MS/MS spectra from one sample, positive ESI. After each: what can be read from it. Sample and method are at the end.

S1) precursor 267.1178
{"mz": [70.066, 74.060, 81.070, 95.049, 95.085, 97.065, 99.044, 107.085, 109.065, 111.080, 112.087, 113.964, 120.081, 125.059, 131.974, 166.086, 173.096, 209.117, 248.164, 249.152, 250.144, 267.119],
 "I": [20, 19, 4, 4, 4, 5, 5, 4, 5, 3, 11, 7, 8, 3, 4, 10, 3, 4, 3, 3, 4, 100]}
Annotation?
Low-mass fragments fit 120.081 C8H10N+, 112.087 C5H10N3+, 109.065 C7H9O+, 107.085 C8H11+, 97.065 C6H9O+, 95.085 C7H11+, 81.070 C6H9+, 74.060 C3H8NO+, 70.066 C4H8N+. Often a marker: 120.081 (phenylalanine immonium), 70.066 (proline immonium); isomers are possible. No formula scored well. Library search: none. Elutes at 1.1 min.

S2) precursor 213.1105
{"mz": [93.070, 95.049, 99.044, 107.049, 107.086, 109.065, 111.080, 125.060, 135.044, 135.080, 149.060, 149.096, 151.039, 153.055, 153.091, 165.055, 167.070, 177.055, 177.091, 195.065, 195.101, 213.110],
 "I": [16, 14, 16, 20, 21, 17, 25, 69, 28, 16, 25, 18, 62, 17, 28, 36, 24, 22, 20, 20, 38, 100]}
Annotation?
Tentative composition C9H18NaO4+. The call may need more than this one scan. Elutes at 1.1 min.

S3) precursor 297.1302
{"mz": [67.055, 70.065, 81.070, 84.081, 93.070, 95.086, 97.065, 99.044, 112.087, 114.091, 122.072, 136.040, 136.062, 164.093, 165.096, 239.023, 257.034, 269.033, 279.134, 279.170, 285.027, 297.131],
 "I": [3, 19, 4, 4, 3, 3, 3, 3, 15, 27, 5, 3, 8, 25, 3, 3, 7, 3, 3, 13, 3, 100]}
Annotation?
Low-mass fragments fit 112.087 C5H10N3+, 97.065 C6H9O+, 95.086 C7H11+, 93.070 C7H9+, 84.081 C5H10N+, 81.070 C6H9+, 70.065 C4H8N+, 67.055 C5H7+. Often a marker: 70.065 (proline immonium); isomers are possible. Candidate ion formulas, none certain: C11H17N6O4+, score 0.15. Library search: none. Elutes at 1.1 min.

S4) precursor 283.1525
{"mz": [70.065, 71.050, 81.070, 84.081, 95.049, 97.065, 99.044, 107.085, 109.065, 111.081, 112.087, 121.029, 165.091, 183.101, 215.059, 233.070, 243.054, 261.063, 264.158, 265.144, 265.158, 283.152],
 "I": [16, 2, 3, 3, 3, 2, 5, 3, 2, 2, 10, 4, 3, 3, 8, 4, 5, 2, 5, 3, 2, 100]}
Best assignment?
Low-mass fragments fit 111.081 C7H11O+, 109.065 C7H9O+, 107.085 C8H11+, 84.081 C5H10N+, 81.070 C6H9+, 71.050 C4H7O+, 70.065 C4H8N+. Often a marker: 84.081 (lysine or pipecolate immonium), 70.065 (proline immonium); isomers are possible. No formula scored well. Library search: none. Elutes at 1.2 min.

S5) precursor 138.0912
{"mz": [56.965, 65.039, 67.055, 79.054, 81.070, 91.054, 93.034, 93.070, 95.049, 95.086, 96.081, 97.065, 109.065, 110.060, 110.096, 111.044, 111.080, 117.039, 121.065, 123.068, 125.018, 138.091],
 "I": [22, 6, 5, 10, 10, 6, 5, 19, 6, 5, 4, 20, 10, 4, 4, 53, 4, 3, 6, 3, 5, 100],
 "annotation": ["", "C5H5+ (C3H7NO lost)", "C5H7+ (C3H5NO lost)", "C6H7+ (C2H5NO lost)", "C6H9+ (C2H3NO lost)", "C7H7+ (CH5NO lost)", "C6H5O+ (C2H7N lost)", "C7H9+ (CH3NO lost)", "C6H7O+ (C2H5N lost)", "C7H11+ (HNCO lost)", "C6H10N+ (C2H2O lost)", "C6H9O+ (C2H3N lost)", "C7H9O+ (CH3N lost)", "C6H8NO+ (C2H4 lost)", "C7H12N+ (CO lost)", "", "C7H11O+ (HCN lost)", "", "C8H9O+ (NH3 lost)", "", "", "C8H12NO+ precursor"]}
Identity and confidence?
Ion formula C8H12NO+; adduct and structure open. Elutes at 1.1 min.

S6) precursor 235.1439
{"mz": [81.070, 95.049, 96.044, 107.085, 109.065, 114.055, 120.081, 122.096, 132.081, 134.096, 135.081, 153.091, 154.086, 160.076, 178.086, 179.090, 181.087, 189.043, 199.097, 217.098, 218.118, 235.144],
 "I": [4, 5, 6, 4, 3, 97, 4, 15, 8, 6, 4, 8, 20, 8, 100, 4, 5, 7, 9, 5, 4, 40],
 "annotation": ["", "C6H7O+ (C7H12N2O lost)", "C5H6NO+ (C8H13NO lost)", "", "", "C5H8NO2+ (C8H11N lost)", "", "C8H12N+ (C5H7NO2 lost)", "C9H10N+ (C4H9NO2 lost)", "C9H12N+ (C4H7NO2 lost)", "", "C9H13O2+ (C4H6N2 lost)", "C8H12NO2+ (C5H7N lost)", "C10H10NO+ (C3H9NO lost)", "C10H12NO2+ (C3H7N lost)", "", "", "", "", "", "C13H16NO2+ (NH3 lost)", "C13H19N2O2+ precursor"]}
What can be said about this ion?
Tentative composition C13H19N2O2+. Elutes at 1.1 min.

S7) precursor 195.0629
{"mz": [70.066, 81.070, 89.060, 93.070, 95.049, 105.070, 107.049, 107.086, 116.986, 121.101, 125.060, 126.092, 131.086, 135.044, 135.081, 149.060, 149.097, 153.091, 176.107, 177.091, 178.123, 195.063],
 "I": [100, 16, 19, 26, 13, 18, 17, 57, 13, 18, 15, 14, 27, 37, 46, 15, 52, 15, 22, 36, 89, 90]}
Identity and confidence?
Low-mass fragments fit 95.049 C6H7O+, 93.070 C7H9+, 89.060 C4H9O2+, 81.070 C6H9+. Often a marker: 89.060 (polyethylene glycol unit); isomers are possible. No formula scored well. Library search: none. Elutes at 1.2 min.

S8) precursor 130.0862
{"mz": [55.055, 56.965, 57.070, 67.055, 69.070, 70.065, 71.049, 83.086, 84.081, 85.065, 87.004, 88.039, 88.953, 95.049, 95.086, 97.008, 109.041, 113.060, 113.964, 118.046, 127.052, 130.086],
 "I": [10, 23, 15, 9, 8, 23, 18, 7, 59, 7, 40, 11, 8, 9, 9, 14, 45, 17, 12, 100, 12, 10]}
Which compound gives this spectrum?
Ion C6H12NO2+, likely [M+H]+ of C6H11NO2; structure open. Some main peaks are unassigned, so the spectrum may be mixed. Elutes at 1.1 min.

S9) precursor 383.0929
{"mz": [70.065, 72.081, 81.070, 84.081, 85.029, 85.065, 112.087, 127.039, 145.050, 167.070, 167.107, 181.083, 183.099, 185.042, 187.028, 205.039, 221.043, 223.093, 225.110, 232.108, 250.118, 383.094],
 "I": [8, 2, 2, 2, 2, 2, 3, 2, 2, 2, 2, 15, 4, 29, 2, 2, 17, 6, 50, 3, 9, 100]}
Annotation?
Low-mass fragments fit 112.087 C5H10N3+, 70.065 C4H8N+. Often a marker: 70.065 (proline immonium); isomers are possible. No formula scored well. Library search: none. Elutes at 1.0 min.

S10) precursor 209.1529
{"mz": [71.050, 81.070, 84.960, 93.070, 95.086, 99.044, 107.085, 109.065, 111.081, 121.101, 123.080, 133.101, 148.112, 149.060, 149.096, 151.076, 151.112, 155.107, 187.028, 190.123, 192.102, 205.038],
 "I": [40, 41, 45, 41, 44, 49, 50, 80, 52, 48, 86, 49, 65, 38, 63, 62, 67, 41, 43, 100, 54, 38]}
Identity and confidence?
Low-mass fragments fit 155.107 C9H15O2+, 151.112 C10H15O+, 148.112 C10H14N+, 107.085 C8H11+, 95.086 C7H11+, 93.070 C7H9+, 81.070 C6H9+, 71.050 C4H7O+. No formula scored well. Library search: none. Elutes at 1.1 min.

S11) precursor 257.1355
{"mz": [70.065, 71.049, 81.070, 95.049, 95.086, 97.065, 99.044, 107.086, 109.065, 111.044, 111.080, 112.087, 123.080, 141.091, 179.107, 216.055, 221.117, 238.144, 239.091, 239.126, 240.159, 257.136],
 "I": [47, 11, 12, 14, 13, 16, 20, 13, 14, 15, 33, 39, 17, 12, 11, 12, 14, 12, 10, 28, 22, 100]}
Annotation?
Losses from the precursor: H2O to 239.126. Low-mass fragments fit 107.086 C8H11+, 95.086 C7H11+, 81.070 C6H9+, 71.049 C4H7O+. No formula scored well. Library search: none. Elutes at 1.1 min.

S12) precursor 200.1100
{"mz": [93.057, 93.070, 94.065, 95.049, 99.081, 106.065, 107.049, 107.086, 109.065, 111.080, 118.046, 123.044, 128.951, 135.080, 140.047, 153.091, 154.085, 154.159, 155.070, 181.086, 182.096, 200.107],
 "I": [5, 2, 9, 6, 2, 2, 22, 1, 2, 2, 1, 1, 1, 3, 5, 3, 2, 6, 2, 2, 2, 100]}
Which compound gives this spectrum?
Candidate ion formulas, none certain: C10H18NOS+, score 0.80. Assuming C10H18NOS+: assigned ions: 111.080 C7H11O+, 109.065 C7H9O+, 107.086 C8H11+, 107.049 C7H7O+, 106.065 C7H8N+, 99.081 C6H11O+, 95.049 C6H7O+, 94.065 C6H8N+, 93.070 C7H9+. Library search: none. Elutes at 1.1 min.

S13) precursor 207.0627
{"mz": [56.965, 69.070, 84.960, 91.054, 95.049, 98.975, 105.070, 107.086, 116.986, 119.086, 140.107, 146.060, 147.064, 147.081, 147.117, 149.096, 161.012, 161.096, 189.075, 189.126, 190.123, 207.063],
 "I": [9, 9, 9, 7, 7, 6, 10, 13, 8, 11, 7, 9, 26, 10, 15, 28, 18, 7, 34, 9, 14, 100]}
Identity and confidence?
Low-mass fragments fit 107.086 C8H11+, 105.070 C8H9+, 95.049 C6H7O+, 91.054 C7H7+, 69.070 C5H9+. Often a marker: 91.054 (benzyl or tropylium); isomers are possible. No formula scored well. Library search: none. Elutes at 1.1 min.

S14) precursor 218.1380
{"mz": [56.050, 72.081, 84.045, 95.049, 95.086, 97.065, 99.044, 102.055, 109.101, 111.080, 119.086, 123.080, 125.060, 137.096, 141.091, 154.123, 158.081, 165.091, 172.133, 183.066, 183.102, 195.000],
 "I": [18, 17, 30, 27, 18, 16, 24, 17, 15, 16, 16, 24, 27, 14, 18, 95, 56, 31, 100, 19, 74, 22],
 "annotation": ["C3H6N+ (C7H14O4 lost)", "C4H10N+ (C6H10O4 lost)", "C4H6NO+ (C6H14O3 lost)", "C6H7O+ (C4H13NO3 lost)", "C7H11+ (C3H9NO4 lost)", "C6H9O+ (C4H11NO3 lost)", "C5H7O2+ (C5H13NO2 lost)", "C4H8NO2+ (C6H12O2 lost)", "C8H13+ (C2H7NO4 lost)", "C7H11O+ (C3H9NO3 lost)", "C9H11+ (CH9NO4 lost)", "", "C7H9O2+ (C3H11NO2 lost)", "C9H13O+ (CH7NO3 lost)", "C8H13O2+ (C2H7NO2 lost)", "C9H16NO+ (CH2O2 + H2O lost)", "C7H12NO3+ (C3H8O lost)", "C10H13O2+ (2 H2O + NH3 lost)", "C9H18NO2+ (CH2O2 lost)", "", "C10H15O3+ (H2O + NH3 lost)", ""]}
Identity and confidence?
Ion formula C10H20NO4+; adduct and structure open. A better scan would help confirm this. Elutes at 1.1 min.

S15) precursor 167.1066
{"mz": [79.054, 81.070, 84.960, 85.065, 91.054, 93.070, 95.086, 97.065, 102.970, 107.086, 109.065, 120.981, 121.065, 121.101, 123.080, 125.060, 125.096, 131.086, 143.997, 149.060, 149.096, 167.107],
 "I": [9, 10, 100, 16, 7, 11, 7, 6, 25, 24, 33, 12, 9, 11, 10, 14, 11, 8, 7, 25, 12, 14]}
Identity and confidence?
Ion C10H15O2+, likely [M+H]+ of C10H14O2; structure open. Elutes at 1.2 min.

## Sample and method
Sample origin: Homo sapiens
Instrument: Q Exactive
Study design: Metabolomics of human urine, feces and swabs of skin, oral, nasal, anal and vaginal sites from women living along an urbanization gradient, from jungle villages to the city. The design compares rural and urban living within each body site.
Material: feces
Clinical group: healthy
Extract: ethanol-water (9:1)
Method: C18 positive ESI, Q Exactive
Title: Amerindians UrbanizationGradient
